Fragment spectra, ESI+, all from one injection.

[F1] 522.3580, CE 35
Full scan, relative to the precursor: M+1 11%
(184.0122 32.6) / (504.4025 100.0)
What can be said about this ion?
Ion formula probably C26H53NO7P+. A better scan would help confirm this. Some main peaks are unassigned, so the spectrum may be mixed. Elutes at 93.5 min.

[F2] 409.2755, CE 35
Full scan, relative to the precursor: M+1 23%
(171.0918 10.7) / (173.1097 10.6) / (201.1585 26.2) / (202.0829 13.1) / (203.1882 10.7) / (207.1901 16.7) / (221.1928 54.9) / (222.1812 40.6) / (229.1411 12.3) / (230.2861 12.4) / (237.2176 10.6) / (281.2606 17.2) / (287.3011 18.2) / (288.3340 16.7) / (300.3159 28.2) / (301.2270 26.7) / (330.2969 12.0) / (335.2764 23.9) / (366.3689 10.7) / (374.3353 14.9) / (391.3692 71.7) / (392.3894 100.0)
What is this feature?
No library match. Formula: undetermined. Precursor loses C2H2O3 to 335.2764. Elutes at 98.1 min.

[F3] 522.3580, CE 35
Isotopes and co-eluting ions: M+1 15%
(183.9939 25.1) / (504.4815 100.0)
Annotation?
Ion formula probably C26H53NO7P+. A better scan would help confirm this. Some main peaks are unassigned, so the spectrum may be mixed. Elutes at 93.4 min.

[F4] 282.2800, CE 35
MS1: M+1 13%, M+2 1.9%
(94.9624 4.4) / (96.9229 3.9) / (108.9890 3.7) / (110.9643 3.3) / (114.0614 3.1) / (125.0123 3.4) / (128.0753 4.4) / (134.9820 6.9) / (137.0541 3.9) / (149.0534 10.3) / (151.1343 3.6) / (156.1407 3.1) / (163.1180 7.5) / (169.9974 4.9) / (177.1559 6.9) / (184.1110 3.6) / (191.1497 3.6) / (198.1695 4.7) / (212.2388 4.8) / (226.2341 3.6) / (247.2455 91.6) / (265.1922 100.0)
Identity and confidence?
Ion formula probably C18H36NO+. A better scan would help confirm this. Some main peaks are unassigned, so the spectrum may be mixed. Elutes at 98.3 min.

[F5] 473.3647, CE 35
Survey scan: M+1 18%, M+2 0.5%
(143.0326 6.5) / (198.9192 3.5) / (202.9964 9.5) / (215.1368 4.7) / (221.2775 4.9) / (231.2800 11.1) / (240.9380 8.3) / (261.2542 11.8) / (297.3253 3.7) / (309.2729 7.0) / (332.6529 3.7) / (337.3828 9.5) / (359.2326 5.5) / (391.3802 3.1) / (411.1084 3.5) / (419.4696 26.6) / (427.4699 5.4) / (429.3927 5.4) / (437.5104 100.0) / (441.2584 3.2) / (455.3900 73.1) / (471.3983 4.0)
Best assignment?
Ion formula probably C30H49O4+. A better scan would help confirm this. Some main peaks are unassigned, so the spectrum may be mixed. Elutes at 97.3 min.

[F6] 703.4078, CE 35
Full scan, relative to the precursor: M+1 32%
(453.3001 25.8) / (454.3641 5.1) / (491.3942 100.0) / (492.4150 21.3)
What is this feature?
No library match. Candidate ion formulas, none certain: C38H60N2O8P+ (90% of fragment height). Elutes at 94.9 min.

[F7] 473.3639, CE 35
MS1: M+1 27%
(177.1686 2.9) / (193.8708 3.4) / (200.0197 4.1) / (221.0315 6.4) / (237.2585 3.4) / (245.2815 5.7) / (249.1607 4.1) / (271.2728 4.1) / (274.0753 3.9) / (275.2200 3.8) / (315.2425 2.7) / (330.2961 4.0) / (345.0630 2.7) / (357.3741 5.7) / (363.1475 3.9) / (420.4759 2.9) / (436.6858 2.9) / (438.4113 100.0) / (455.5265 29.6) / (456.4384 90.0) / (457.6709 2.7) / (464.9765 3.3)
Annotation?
Ion formula probably C30H49O4+. A better scan would help confirm this. Some main peaks are unassigned, so the spectrum may be mixed. Elutes at 97.0 min.

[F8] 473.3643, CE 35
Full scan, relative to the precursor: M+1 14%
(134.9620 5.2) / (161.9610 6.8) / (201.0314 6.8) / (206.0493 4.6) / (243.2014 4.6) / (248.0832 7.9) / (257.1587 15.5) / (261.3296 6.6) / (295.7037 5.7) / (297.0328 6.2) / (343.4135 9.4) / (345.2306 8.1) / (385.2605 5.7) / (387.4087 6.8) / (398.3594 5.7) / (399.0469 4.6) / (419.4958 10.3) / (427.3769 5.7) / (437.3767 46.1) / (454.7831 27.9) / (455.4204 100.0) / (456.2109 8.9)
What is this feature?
Ion formula probably C30H49O4+. A better scan would help confirm this. Some main peaks are unassigned, so the spectrum may be mixed. Elutes at 97.3 min.

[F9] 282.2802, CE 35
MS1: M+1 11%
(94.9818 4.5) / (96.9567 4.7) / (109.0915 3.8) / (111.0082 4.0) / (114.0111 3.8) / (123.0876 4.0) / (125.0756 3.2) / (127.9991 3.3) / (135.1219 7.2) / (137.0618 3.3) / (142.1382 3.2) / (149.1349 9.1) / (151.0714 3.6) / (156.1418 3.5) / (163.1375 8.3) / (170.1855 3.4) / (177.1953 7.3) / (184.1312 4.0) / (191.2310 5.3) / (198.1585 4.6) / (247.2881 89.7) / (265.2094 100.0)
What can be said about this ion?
Ion formula probably C18H36NO+. A better scan would help confirm this. Some main peaks are unassigned, so the spectrum may be mixed. Elutes at 100.0 min.

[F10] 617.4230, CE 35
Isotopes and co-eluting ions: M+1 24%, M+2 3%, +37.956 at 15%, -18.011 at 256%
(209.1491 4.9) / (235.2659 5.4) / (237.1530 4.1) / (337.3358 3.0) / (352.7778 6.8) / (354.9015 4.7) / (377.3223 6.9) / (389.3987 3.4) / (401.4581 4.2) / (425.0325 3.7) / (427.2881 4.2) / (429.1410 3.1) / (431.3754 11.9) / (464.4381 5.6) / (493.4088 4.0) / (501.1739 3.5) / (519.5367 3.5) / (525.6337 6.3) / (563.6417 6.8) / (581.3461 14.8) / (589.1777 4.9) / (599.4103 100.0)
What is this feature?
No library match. Formula: undetermined. Elutes at 98.4 min.

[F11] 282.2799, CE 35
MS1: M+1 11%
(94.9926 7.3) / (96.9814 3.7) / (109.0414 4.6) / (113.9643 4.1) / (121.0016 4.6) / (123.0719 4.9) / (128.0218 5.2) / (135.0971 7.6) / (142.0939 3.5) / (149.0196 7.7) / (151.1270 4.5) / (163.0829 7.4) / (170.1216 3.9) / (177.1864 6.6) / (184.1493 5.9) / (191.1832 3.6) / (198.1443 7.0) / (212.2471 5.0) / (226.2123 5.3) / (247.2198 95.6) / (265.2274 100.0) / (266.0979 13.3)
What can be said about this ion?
Ion formula probably C18H36NO+. A better scan would help confirm this. Some main peaks are unassigned, so the spectrum may be mixed. Elutes at 91.8 min.

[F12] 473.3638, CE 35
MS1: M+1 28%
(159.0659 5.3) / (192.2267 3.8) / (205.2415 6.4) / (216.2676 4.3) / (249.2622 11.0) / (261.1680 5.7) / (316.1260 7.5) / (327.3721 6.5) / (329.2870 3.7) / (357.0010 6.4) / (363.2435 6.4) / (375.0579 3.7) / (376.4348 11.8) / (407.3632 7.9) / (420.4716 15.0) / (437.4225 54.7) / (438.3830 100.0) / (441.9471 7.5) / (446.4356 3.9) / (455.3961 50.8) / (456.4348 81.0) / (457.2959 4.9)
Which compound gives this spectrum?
Ion formula probably C30H49O4+. A better scan would help confirm this. Some main peaks are unassigned, so the spectrum may be mixed. Elutes at 97.0 min.

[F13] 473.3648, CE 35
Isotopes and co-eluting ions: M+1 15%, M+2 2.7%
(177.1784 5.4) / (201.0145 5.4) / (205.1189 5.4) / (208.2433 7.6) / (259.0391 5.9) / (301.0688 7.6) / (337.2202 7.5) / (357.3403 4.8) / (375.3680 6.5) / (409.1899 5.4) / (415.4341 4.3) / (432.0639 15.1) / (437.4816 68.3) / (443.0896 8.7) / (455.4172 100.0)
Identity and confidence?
Ion formula probably C30H49O4+. A better scan would help confirm this. Some main peaks are unassigned, so the spectrum may be mixed. Elutes at 97.4 min.

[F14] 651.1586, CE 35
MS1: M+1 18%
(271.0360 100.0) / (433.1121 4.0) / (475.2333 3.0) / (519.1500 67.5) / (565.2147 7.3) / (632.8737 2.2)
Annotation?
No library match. Candidate ion formulas, none certain: C26H37O15P2+ (82% of fragment height). Elutes at 92.8 min.

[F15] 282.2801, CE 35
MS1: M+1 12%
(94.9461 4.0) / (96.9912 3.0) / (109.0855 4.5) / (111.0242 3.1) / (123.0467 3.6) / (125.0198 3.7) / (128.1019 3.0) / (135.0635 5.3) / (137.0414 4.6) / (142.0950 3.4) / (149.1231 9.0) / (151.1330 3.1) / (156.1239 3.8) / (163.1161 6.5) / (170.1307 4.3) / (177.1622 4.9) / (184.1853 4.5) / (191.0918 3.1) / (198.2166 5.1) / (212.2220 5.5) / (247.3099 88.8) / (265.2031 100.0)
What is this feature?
Ion formula probably C18H36NO+. A better scan would help confirm this. Some main peaks are unassigned, so the spectrum may be mixed. Elutes at 98.4 min.

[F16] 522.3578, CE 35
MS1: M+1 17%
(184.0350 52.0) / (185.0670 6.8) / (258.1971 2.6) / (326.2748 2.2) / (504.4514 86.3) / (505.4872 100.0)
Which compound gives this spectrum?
Ion formula probably C26H53NO7P+. A better scan would help confirm this. Some main peaks are unassigned, so the spectrum may be mixed. Elutes at 93.1 min.

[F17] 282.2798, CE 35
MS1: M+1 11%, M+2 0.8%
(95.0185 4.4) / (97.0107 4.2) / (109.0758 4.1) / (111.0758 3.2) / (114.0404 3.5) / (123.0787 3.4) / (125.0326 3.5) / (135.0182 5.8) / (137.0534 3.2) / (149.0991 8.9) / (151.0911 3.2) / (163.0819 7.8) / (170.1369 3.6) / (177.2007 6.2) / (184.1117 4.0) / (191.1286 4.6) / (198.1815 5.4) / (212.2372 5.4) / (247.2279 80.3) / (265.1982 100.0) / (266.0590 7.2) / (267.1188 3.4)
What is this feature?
Ion formula probably C18H36NO+. A better scan would help confirm this. Some main peaks are unassigned, so the spectrum may be mixed. Elutes at 91.7 min.

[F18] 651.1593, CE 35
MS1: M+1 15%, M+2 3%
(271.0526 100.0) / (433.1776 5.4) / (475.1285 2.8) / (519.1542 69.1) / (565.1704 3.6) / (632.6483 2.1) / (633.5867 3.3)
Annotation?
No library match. Candidate ion formulas, none certain: C26H37O15P2+ (85% of fragment height). The first would be C26H36O15P2 as [M+H]+. If C26H37O15P2+: fragments: 519.1542 C22H33O10P2+, 433.1776 C23H30O6P+, 271.0526 C15H12O3P+. Elutes at 96.6 min.

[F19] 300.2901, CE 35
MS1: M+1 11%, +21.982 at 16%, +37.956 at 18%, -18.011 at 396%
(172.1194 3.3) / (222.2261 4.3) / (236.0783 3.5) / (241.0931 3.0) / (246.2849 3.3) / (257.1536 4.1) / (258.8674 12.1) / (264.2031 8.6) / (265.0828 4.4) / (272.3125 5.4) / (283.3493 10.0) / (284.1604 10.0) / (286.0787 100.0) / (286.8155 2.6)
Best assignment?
Ion formula probably C18H38NO2+. Some main peaks are unassigned, so the spectrum may be mixed. Elutes at 91.0 min.

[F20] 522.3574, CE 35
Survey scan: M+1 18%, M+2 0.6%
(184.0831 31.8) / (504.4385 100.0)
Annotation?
Ion formula probably C26H53NO7P+. Some main peaks are unassigned, so the spectrum may be mixed. Elutes at 91.6 min.

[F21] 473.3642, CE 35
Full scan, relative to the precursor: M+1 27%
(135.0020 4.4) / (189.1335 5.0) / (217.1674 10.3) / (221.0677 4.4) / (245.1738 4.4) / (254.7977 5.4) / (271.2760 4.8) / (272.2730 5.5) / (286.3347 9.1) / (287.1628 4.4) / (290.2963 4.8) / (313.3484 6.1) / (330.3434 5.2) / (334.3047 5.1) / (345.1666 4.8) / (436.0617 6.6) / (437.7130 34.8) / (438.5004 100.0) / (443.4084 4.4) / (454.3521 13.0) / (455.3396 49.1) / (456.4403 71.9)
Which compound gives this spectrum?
Ion formula probably C30H49O4+. A better scan would help confirm this. Some main peaks are unassigned, so the spectrum may be mixed. Elutes at 97.0 min.

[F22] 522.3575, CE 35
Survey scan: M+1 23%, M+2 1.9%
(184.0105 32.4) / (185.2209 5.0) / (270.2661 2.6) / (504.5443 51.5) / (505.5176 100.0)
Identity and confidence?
Ion formula probably C26H53NO7P+. A better scan would help confirm this. Some main peaks are unassigned, so the spectrum may be mixed. Elutes at 93.0 min.

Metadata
Listed for the study as a whole: Petroselinum crispum, blank sample
Mass spectrometer: LTQ-FT (Thermo Fisher Scientific)
Sample metadata: organism: Petroselinum crispum; tissue: shoot; treatment: cultivation shelf grown, 34S labeled
Dataset: LC-MS analysis of parsley
